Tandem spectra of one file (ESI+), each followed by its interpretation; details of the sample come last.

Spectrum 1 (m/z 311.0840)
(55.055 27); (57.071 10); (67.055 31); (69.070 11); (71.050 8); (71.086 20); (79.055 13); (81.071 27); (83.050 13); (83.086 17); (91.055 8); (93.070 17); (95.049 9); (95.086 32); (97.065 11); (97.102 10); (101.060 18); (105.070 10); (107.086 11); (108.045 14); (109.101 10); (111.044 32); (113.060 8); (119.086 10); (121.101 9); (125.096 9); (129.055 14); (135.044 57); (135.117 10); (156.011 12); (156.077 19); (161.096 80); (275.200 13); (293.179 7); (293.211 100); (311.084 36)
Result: By mass alone: 129.055 C6H9O3+, 119.086 C9H11+, 113.060 C6H9O2+, 111.044 C6H7O2+, 109.101 C8H13+, 108.045 C6H6NO+, 107.086 C8H11+, 101.060 C5H9O2+, 97.102 C7H13+, 97.065 C6H9O+, 95.086 C7H11+, 95.049 C6H7O+, 93.070 C7H9+, 91.055 C7H7+, 79.055 C6H7+. No confident formula. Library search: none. RT = 6.1 min

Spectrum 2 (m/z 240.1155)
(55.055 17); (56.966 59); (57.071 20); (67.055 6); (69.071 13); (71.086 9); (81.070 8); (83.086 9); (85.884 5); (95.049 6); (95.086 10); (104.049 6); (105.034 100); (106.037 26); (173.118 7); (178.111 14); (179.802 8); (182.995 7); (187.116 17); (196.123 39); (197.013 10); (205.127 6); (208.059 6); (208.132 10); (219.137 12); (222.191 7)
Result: Best ion formula, uncertain: C13H19ClNO+. This spectrum alone may not be enough to confirm it. RT = 6.0 min

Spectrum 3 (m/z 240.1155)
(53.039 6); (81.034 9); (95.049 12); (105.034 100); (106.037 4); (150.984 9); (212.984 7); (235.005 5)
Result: Best ion formula, uncertain: C13H19ClNO+. Likely class: Benzene and substituted derivatives. Estimated probability 0.79. RT = 6.7 min.
Fragment ions: 105.034 C7H5O+; 95.049 C6H7O+; 81.034 C5H5O+; 53.039 C4H5+

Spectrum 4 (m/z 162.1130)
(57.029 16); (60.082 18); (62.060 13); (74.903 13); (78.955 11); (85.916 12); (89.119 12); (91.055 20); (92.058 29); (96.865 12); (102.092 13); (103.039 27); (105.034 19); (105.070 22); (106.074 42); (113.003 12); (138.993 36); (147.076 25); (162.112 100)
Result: Best ion formula, uncertain: C7H16NO3+. A better scan would help confirm this. RT = 6.9 min

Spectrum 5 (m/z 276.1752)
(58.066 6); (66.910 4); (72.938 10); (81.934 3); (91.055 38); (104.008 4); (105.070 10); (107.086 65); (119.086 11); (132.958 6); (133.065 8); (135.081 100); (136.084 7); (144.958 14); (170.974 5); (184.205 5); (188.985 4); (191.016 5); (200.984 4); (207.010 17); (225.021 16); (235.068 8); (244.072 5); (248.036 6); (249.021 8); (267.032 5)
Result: Composition C20H22N+; not identified further. A better scan would help confirm this. Much of the strong signal is not assigned to this ion. RT = 5.7 min

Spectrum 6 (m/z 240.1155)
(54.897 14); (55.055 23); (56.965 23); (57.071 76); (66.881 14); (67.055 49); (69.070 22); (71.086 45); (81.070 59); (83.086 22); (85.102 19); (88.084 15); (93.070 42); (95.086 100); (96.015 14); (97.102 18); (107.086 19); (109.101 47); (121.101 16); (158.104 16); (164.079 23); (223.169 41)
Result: Best ion formula, uncertain: C13H19ClNO+. A better scan would help confirm this. Estimated probability 0.78. RT = 5.1 min.
Fragment ions: 121.101 C9H13+; 109.101 C8H13+; 107.086 C8H11+; 97.102 C7H13+; 95.086 C7H11+; 93.070 C7H9+; 85.102 C6H13+; 83.086 C6H11+; 81.070 C6H9+; 71.086 C5H11+; 69.070 C5H9+; 67.055 C5H7+; 57.071 C4H9+; 55.055 C4H7+

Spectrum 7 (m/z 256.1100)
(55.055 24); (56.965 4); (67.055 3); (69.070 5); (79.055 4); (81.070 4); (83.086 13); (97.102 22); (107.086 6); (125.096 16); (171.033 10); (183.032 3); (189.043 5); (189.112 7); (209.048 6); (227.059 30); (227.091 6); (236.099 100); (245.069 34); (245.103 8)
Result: By mass alone: 125.096 C8H13O+, 107.086 C8H11+, 97.102 C7H13+. No confident formula. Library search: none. RT = 4.8 min

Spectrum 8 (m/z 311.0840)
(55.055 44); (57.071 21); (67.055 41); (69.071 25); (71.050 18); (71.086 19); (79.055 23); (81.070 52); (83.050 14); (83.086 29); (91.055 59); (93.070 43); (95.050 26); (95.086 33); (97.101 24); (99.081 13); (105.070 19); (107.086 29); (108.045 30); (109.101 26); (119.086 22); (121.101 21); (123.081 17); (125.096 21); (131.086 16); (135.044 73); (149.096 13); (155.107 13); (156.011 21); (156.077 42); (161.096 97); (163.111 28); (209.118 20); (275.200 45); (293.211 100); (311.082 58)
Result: By mass alone: 131.086 C10H11+, 119.086 C9H11+, 109.101 C8H13+, 108.045 C6H6NO+, 107.086 C8H11+, 105.070 C8H9+, 99.081 C6H11O+, 97.101 C7H13+, 95.086 C7H11+, 95.050 C6H7O+, 93.070 C7H9+, 91.055 C7H7+, 83.086 C6H11+, 81.070 C6H9+. No confident formula. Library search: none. RT = 5.4 min

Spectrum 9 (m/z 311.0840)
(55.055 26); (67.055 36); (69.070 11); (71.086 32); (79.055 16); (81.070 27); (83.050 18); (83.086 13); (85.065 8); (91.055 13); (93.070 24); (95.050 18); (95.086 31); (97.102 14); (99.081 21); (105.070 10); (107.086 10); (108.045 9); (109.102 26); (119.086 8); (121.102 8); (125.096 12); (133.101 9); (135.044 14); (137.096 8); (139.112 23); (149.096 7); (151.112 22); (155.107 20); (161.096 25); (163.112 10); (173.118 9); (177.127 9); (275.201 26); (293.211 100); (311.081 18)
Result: By mass alone: 119.086 C9H11+, 109.102 C8H13+, 108.045 C6H6NO+, 107.086 C8H11+, 105.070 C8H9+, 99.081 C6H11O+, 97.102 C7H13+, 95.086 C7H11+, 95.050 C6H7O+, 93.070 C7H9+, 91.055 C7H7+, 81.070 C6H9+, 79.055 C6H7+. No confident formula. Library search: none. RT = 4.9 min

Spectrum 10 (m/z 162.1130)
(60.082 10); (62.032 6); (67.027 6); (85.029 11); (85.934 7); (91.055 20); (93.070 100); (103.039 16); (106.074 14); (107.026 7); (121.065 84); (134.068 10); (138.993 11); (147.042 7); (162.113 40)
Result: Composition C7H16NO3+; not identified further. RT = 5.2 min

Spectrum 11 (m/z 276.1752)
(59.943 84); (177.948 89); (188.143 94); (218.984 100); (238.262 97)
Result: Composition C20H22N+; not identified further. A better scan would help confirm this. RT = 7.0 min

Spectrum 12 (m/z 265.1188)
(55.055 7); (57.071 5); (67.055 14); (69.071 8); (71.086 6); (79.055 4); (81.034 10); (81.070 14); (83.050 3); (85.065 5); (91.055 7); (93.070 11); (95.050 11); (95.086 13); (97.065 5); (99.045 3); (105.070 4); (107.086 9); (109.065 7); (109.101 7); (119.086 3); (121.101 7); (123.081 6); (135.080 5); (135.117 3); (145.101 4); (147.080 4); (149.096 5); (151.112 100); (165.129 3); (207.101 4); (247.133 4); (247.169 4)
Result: Composition C13H17N2O4+; not identified further. A better scan would help confirm this. Estimated probability 0.93. RT = 6.7 min.
Fragment ions: 207.101 C12H15O3+ (CH2N2O lost); 151.112 C10H15O+; 149.096 C10H13O+; 145.101 C11H13+; 135.080 C9H11O+; 123.081 C8H11O+; 121.101 C9H13+; 109.101 C8H13+; 109.065 C7H9O+; 107.086 C8H11+; 105.070 C8H9+; 97.065 C6H9O+; 95.086 C7H11+; 95.050 C6H7O+; 93.070 C7H9+; 91.055 C7H7+; 85.065 C5H9O+; 81.070 C6H9+; 81.034 C5H5O+; 71.086 C5H11+; 69.071 C5H9+; 67.055 C5H7+; 57.071 C4H9+; 55.055 C4H7+

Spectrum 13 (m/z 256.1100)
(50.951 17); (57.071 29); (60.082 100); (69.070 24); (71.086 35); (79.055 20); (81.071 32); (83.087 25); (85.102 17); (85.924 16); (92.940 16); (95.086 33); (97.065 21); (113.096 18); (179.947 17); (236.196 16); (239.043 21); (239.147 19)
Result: By mass alone: 113.096 C7H13O+, 97.065 C6H9O+, 95.086 C7H11+. No confident formula. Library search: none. RT = 6.4 min

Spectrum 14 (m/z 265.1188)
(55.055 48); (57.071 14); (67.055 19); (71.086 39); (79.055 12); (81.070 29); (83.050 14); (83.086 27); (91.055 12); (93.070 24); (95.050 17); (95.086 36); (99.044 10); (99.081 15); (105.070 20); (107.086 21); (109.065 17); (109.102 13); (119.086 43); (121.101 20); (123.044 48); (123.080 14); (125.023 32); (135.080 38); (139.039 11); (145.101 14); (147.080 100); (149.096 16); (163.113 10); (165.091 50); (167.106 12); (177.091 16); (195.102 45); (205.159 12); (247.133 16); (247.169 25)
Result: Best ion formula, uncertain: C13H17N2O4+. Estimated probability 0.60. RT = 6.1 min.
Fragment ions: 195.102 C11H15O3+ (C2H2N2O lost); 177.091 C11H13O2+ (C2H4N2O2 lost); 167.106 C10H15O2+ (C3H2N2O2 lost); 165.091 C10H13O2+; 149.096 C10H13O+; 147.080 C10H11O+; 145.101 C11H13+; 139.039 C7H7O3+; 135.080 C9H11O+; 125.023 C6H5O3+; 123.080 C8H11O+; 123.044 C7H7O2+; 121.101 C9H13+; 119.086 C9H11+; 109.102 C8H13+; 109.065 C7H9O+; 107.086 C8H11+; 105.070 C8H9+; 99.081 C6H11O+; 99.044 C5H7O2+; 95.086 C7H11+; 95.050 C6H7O+; 93.070 C7H9+; 91.055 C7H7+; 83.086 C6H11+; 83.050 C5H7O+; 81.070 C6H9+; 79.055 C6H7+; 71.086 C5H11+; 67.055 C5H7+; 57.071 C4H9+; 55.055 C4H7+

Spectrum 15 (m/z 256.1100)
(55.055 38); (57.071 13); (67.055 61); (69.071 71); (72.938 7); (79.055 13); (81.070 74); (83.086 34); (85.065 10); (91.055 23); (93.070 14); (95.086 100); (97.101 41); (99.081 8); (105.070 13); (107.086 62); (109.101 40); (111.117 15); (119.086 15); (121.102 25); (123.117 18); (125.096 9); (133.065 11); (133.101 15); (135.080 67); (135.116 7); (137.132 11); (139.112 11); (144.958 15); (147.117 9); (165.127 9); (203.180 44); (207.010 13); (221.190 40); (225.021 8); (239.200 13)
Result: By mass alone: 165.127 C11H17O+, 147.117 C11H15+, 139.112 C9H15O+, 137.132 C10H17+, 135.080 C9H11O+, 133.101 C10H13+, 125.096 C8H13O+, 123.117 C9H15+, 121.102 C9H13+, 119.086 C9H11+, 111.117 C8H15+, 109.101 C8H13+, 107.086 C8H11+, 105.070 C8H9+, 99.081 C6H11O+, 97.101 C7H13+, 95.086 C7H11+, 93.070 C7H9+, 91.055 C7H7+, 85.065 C5H9O+, 83.086 C6H11+, 81.070 C6H9+, 79.055 C6H7+. No confident formula. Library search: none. RT = 5.7 min

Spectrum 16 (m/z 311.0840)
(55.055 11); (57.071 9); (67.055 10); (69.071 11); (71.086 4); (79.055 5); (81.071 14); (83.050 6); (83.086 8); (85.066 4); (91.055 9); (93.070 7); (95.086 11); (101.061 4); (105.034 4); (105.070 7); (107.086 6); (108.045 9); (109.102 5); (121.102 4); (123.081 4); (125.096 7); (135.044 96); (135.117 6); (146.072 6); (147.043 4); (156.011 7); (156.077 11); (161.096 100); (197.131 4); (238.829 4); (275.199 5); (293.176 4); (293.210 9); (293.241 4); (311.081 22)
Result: Ranked ion formulas (unconfirmed): C18H16O3P+, score 0.57; C19H16ClO2+, score 0.24. The first would be C18H15O3P as [M+H]+. If C18H16O3P+: fragments: 107.086 C8H11+, 105.070 C8H9+, 93.070 C7H9+, 91.055 C7H7+, 81.071 C6H9+, 79.055 C6H7+, 69.071 C5H9+, 67.055 C5H7+, 57.071 C4H9+, 55.055 C4H7+. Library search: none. RT = 6.8 min

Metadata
Source given for the study: chemicals
MS platform: Q Exactive Plus
Preparation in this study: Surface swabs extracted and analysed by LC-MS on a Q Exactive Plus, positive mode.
Door handle site: D
Setting: door handle
Method: positive mode, Q Exactive Plus
Material: surface swab
Project: 06242021-swab-project- -run-by
Keywords: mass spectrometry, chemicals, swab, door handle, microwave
